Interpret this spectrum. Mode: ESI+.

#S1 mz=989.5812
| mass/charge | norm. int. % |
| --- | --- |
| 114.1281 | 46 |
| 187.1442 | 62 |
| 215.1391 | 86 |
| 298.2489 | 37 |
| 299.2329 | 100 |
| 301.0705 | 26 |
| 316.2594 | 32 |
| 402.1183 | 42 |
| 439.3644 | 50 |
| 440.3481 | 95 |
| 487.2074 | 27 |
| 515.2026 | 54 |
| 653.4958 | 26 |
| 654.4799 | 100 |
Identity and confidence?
Low-mass fragments fit 114.1281 C7H16N+. Formula: undetermined. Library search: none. Retention 45.3 min.

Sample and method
Sample origin: Aspergillus nidulans
Mass spectrometer: Q Exactive
Preparation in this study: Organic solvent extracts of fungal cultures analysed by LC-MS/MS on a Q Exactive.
Strain: FGSC A4
Genotype: rpdA knockdown
Extract: organic solvent extract
Title: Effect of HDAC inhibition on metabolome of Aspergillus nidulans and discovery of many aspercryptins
